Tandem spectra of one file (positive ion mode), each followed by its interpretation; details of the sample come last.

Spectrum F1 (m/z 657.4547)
mz:283.263 height:5 assignment:C18H35O2+; mz:284.267 height:1; mz:309.279 height:4 assignment:C20H37O2+; mz:310.282 height:1; mz:657.454 height:100 assignment:C34H66NaO10+ precursor
Interpretation: [M+Na]+ of C34H66O10; probably CCCCCCCCC=CCCCCCCCC(=O)OCCOCCOCCOCCOCCOCCOCCOCCO or a near isomer. (p = 0.71). Retention time: 1551 s.
Structure candidates for C34H66O10 [M+Na]+, most likely first: 0.71 CCCCCCCCC=CCCCCCCCC(=O)OCCOCCOCCOCCOCCOCCOCCOCCO; 0.29 something else

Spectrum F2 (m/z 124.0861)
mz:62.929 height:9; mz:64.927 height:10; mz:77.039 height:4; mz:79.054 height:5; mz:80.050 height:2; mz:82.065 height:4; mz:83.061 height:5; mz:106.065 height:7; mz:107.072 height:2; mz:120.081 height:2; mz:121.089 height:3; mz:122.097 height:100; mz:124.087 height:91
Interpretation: Best ion formula, uncertain: C6H10N3+. The call may need more than this one scan. Retention time: 1552 s.

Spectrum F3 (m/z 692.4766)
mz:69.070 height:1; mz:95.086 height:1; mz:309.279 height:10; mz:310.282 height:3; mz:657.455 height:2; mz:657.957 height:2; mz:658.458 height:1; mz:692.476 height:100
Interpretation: Small ions: 95.086 C7H11+, 69.070 C5H9+. Retention time: 1552 s.

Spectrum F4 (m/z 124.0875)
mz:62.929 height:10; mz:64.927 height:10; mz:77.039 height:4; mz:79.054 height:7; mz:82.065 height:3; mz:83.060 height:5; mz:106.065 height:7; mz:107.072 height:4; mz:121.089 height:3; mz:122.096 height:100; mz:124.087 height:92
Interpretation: Best ion formula, uncertain: C6H10N3+. The call may need more than this one scan. Retention time: 1553 s.

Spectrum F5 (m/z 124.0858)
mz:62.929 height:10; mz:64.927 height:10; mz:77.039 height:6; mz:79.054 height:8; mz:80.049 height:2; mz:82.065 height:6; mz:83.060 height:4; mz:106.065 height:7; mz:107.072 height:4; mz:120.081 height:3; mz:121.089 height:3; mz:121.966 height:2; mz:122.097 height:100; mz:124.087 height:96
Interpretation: Small ions: 82.065 C5H8N+, 79.054 C6H7+, 77.039 C6H5+. Retention time: 1560 s.

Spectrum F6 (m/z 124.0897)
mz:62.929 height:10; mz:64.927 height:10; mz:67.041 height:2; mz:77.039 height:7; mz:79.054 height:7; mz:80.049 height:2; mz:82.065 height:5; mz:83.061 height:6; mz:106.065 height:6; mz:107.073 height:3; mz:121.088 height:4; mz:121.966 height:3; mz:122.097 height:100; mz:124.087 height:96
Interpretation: Small ions: 79.054 C6H7+. Retention time: 1562 s.

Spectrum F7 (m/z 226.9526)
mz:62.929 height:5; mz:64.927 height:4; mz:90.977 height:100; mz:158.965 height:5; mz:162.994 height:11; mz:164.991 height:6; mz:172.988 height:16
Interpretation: Reads as salt cluster ion (C3HO4F3Na3+). (p = 0.97). Retention time: 1563 s.

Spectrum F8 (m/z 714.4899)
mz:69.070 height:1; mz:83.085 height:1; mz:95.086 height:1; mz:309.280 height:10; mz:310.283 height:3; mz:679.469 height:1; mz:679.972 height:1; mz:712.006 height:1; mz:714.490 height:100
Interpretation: Small ions: 95.086 C7H11+, 83.085 C6H11+, 69.070 C5H9+. Retention time: 1565 s.

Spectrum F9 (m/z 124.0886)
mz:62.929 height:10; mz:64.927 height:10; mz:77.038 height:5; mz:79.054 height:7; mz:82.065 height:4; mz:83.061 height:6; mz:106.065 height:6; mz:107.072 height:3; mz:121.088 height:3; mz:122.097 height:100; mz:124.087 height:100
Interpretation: Small ions: 83.061 C4H7N2+, 79.054 C6H7+, 77.038 C6H5+. Retention time: 1565 s.

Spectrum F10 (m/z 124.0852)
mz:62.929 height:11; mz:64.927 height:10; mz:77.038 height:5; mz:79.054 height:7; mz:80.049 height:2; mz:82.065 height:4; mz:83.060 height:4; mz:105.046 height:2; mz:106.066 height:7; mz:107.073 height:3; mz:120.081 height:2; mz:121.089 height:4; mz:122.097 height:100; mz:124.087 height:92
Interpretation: Small ions: 77.038 C6H5+. Retention time: 1567 s.

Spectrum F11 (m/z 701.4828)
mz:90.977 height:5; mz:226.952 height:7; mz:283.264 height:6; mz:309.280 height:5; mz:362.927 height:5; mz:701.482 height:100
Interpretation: Best ion formula, uncertain: C36H70NaO11+. Retention time: 1567 s.

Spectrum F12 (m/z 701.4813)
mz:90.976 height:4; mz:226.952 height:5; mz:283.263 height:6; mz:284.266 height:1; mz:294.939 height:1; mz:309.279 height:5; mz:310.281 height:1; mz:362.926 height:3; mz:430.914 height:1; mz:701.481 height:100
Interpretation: Tentatively CCCCCCCCC=CCCCCCCCC(=O)OCCOCCOCCOCCOCCOCCOCCOCCOCCO or a related isomer (C36H70O11, [M+Na]+). Retention time: 1568 s.

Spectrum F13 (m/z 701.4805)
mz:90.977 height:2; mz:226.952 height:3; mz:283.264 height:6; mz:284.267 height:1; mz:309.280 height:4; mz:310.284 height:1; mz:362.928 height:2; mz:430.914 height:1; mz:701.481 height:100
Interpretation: Tentatively CCCCCCCCC=CCCCCCCCC(=O)OCCOCCOCCOCCOCCOCCOCCOCCOCCO or a related isomer (C36H70O11, [M+Na]+). Retention time: 1570 s.

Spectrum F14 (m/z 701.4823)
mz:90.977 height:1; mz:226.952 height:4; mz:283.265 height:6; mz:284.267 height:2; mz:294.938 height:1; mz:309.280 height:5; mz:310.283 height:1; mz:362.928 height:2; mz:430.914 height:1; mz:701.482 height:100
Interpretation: Tentatively CCCCCCCCC=CCCCCCCCC(=O)OCCOCCOCCOCCOCCOCCOCCOCCOCCO or a related isomer (C36H70O11, [M+Na]+). Retention time: 1571 s.

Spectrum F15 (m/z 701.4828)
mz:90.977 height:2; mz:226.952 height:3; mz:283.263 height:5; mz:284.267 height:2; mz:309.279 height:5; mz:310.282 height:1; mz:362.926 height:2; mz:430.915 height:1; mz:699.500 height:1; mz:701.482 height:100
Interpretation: Tentatively CCCCCCCCC=CCCCCCCCC(=O)OCCOCCOCCOCCOCCOCCOCCOCCOCCO or a related isomer (C36H70O11, [M+Na]+). Retention time: 1573 s.

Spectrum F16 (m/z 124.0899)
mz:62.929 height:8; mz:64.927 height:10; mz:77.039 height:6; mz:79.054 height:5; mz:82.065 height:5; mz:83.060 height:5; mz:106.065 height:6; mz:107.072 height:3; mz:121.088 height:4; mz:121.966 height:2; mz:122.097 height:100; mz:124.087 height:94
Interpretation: No confident match or formula. Retention time: 1575 s.

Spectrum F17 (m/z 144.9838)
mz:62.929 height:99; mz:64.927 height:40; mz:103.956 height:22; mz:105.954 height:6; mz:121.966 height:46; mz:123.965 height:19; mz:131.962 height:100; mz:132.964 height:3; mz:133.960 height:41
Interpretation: Reads as inorganic or metal-containing ion. (p = 0.80). Retention time: 1576 s.

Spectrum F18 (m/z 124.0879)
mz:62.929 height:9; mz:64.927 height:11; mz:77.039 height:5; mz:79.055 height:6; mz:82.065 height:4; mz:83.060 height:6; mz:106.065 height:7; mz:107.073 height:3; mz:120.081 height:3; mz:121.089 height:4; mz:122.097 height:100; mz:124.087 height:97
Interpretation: Best ion formula, uncertain: C6H10N3+. Retention time: 1577 s.

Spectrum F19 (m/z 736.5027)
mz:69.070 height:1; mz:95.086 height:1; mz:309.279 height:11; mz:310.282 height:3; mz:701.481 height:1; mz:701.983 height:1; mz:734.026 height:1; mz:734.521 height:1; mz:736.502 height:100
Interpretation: Small ions: 95.086 C7H11+, 69.070 C5H9+. Retention time: 1579 s.

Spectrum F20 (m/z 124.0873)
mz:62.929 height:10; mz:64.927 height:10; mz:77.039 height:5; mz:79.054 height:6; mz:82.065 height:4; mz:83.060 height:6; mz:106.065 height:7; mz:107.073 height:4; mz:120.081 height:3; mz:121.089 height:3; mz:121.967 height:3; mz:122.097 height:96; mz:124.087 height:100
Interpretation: Best ion formula, uncertain: C6H10N3+. Retention time: 1579 s.

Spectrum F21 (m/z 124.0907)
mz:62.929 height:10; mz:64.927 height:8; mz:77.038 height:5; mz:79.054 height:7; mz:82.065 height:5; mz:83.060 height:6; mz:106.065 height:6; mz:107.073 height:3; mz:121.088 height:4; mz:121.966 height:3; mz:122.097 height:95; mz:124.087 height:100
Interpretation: Unassigned. Retention time: 1581 s.

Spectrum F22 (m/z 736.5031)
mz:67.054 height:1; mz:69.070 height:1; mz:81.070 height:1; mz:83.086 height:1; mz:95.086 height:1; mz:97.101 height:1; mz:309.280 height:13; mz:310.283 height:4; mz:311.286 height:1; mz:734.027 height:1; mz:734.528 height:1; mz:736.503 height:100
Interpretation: Small ions: 95.086 C7H11+, 69.070 C5H9+. Retention time: 1582 s.

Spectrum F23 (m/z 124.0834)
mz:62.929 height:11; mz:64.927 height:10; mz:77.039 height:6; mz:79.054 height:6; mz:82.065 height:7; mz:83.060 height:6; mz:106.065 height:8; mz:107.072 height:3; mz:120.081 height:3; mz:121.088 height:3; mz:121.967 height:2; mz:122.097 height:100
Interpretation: No confident match or formula. Retention time: 1583 s.

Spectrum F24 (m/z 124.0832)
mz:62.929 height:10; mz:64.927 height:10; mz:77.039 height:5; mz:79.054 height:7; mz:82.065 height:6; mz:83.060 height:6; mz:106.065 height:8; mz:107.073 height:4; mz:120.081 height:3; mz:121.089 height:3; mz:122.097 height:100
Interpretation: Not annotated. Retention time: 1586 s.

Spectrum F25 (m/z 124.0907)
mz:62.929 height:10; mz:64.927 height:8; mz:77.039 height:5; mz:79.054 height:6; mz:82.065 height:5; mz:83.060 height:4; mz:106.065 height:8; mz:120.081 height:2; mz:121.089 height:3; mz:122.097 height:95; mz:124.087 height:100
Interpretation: Unassigned. Retention time: 1587 s.

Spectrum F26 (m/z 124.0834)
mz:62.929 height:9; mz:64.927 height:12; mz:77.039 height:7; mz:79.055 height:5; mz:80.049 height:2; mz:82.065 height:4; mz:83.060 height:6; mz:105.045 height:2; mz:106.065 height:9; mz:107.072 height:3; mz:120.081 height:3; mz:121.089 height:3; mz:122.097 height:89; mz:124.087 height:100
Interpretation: No annotation. Retention time: 1588 s.

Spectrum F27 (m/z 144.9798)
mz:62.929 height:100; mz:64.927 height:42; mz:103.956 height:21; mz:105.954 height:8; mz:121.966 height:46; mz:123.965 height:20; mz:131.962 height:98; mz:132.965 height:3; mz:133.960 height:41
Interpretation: Reads as inorganic or metal-containing ion. (p = 0.80). Retention time: 1589 s.

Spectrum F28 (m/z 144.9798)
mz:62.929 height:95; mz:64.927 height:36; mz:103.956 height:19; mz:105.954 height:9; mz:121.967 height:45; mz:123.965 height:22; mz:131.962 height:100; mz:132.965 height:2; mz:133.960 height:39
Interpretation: Reads as inorganic or metal-containing ion. (p = 0.80). Retention time: 1590 s.

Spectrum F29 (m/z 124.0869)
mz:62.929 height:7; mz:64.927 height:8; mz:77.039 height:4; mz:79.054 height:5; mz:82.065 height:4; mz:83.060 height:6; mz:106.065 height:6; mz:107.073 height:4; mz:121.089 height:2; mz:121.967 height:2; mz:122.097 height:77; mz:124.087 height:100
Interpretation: Best ion formula, uncertain: C6H10N3+. Retention time: 1591 s.

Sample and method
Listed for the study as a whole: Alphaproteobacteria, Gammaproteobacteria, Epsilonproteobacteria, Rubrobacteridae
Mass spectrometer: maXis
Preparation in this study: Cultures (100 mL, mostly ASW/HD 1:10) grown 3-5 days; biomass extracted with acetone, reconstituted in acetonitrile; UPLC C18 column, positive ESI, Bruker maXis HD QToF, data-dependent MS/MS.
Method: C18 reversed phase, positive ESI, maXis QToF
Extract: acetone extract of biomass
Material: bacterial cells
Data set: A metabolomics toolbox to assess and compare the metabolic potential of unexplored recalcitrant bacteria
Keywords: recalcitrant bacteria, marine bacteria, soil bacteria, novel bacteria species
MassIVE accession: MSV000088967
